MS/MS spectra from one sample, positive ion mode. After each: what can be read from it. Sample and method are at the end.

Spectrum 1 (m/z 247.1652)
HIGH, >20%: 247.165 [C11H23N2O4+ precursor] 102.091 [C5H12NO+]
MID, 5-20%: 146.117 [C7H16NO2+] 146.098 124.087 106.086 [C4H12NO2+] 106.067 62.060 [C2H8NO+]
LOW, <5%: 84.960 73.029 [C3H5O2+]
Annotation: C11H23N2O4+; most likely C11H22N2O4 as [M+H]+. No structure assigned. Likely class: Carboxylic acids and derivatives. (p = 0.72). tR 0.2 min.

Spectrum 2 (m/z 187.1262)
HIGH, >20%: 187.126 [C9H19N2S+ precursor] 88.022 [C3H6NS+ loss of C6H13N] 83.086 [C6H11+]
MID, 5-20%: 176.938 118.969 95.910 84.960
Annotation: [M+H]+ of C9H18N2S; a weak lead is 3-cyclohexyl-1,1-dimethylthiourea, CN(C)C(=S)NC1CCCCC1 or something close to it. (p = 0.51). tR 0.6 min.
Ranked candidates for C9H18N2S [M+H]+: 3-cyclohexyl-1,1-dimethylthiourea, CN(C)C(=S)NC1CCCCC1, p=0.38 | something else, p=0.62

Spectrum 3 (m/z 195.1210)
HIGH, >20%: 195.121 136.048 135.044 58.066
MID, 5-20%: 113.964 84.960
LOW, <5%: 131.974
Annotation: [M]+ of C11H16NO2; best candidate, uncertain: (4-carboxyphenyl)methyl-trimethylazanium, C[N+](C)(C)Cc1ccc(C(=O)O)cc1. What was isolated is the M+1 isotope of that ion. (p = 0.53). tR 2.6 min.

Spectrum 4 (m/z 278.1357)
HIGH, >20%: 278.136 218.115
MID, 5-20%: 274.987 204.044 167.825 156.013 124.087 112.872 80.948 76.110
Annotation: Neutral losses: C2H4O2 to 218.115. By mass alone: 124.087 C6H10N3+. tR 3.3 min.

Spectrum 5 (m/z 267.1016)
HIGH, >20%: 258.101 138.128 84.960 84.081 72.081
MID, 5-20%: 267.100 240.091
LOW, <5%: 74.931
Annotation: Neutral losses: HCN to 240.091. By mass alone: 138.128 C9H16N+, 84.081 C5H10N+, 72.081 C4H10N+. tR 3.4 min.

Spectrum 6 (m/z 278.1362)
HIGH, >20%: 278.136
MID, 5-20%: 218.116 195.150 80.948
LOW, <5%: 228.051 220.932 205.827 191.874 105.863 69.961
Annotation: Ion formula C13H21NNaO4+; adduct and structure open. Another ion of the same compound would help confirm this. tR 4.4 min.

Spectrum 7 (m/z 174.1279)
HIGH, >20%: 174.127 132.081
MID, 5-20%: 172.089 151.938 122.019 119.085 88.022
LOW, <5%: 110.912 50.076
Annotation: C12H16N+; most likely C12H15N as [M+H]+. No structure assigned. tR 4.6 min.

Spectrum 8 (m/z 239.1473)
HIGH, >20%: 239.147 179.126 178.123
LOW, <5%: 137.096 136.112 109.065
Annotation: C13H20NO3+; most likely C13H19NO3 as [M+H]+. No structure assigned. What was isolated is the M+1 isotope of that ion. (p = 0.82). tR 4.6 min.

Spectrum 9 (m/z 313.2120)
HIGH, >20%: 236.164 [C14H22NO2+ loss of C2H7NO2] 194.154 [C12H20NO+] 152.143 [C10H18N+]
MID, 5-20%: 135.117 [C10H15+] 84.960 70.965 69.073
Annotation: Best ion formula, uncertain: C16H29N2O4+. Another ion of the same compound would help confirm this. (p = 0.57). tR 4.7 min.

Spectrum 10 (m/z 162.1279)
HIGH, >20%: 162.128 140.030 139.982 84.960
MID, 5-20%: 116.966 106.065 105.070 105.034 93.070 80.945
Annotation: Best ion formula, uncertain: C11H16N+. A better scan would help confirm this. tR 4.8 min.

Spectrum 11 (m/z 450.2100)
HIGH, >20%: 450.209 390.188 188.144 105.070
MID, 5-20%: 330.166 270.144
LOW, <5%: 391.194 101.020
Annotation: Neutral losses: C2H4O2 to 390.188. By mass alone: 105.070 C8H9+. Candidate ion formulas, none certain: C21H33NNaO8+ 0.45. tR 5.1 min.

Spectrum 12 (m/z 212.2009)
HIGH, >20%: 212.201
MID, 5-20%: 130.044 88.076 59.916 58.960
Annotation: C13H26NO+; most likely C13H25NO as [M+H]+. No structure assigned. tR 5.2 min.

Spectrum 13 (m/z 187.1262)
HIGH, >20%: 187.126 [C9H19N2S+ precursor] 88.022 [C3H6NS+ loss of C6H13N]
MID, 5-20%: 163.988 83.086 [C6H11+] 54.055
Annotation: C9H19N2S+; most likely C9H18N2S as [M+H]+. No structure assigned. (p = 0.87). tR 5.4 min.
Ranked candidates for C9H18N2S [M+H]+: 3-(2-methylpropyl)-2,3,6,7-tetrahydro-1,4-thiazepin-5-amine, CC(C)CC1CSCCC(N)=N1, p=0.05 | 3-butyl-2,3,6,7-tetrahydro-1,4-thiazepin-5-amine, CCCCC1CSCCC(N)=N1, p=0.05 | CSCC(N)=NC1CCCCC1 (in silico), p=0.04 | something else, p=0.86

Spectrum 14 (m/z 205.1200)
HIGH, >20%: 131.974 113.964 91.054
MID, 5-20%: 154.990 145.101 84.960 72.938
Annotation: Unknown. tR 5.5 min.

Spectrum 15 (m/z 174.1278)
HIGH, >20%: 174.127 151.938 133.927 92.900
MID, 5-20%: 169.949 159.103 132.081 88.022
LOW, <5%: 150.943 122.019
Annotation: Best ion formula, uncertain: C12H16N+. tR 5.8 min.

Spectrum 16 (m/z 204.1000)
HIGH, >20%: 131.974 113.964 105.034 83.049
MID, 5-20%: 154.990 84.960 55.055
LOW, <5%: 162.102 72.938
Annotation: By mass alone: 83.049 C5H7O+, 55.055 C4H7+. tR 6.1 min.

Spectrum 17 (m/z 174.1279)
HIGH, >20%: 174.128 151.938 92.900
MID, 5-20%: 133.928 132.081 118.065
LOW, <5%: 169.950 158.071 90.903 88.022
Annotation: Best ion formula, uncertain: C12H16N+. tR 6.3 min.

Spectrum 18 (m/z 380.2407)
HIGH, >20%: 380.241 [C19H35NNaO5+ precursor]
MID, 5-20%: 268.116 [C11H19NNaO5+]
LOW, <5%: 327.307 319.311 63.958 60.017
Annotation: Best ion formula, uncertain: C19H35NNaO5+. (p = 0.79). tR 6.8 min.

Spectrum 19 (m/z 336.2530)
HIGH, >20%: 336.253 [C20H34NO3+ precursor] 224.128 [C12H18NO3+]
Annotation: C20H34NO3+; most likely C20H33NO3 as [M+H]+. No structure assigned. (p = 0.80). tR 7.8 min.

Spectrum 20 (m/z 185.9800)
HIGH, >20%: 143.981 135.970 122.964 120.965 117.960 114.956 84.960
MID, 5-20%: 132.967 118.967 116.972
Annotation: Reads as inorganic or metal-containing ion. (p = 0.80). tR 12.0 min.

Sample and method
MS platform: Q Exactive
Run details: run type: blank
Data set: SEED - Saliva Dataset
Keywords: saliva, human, SEED
MassIVE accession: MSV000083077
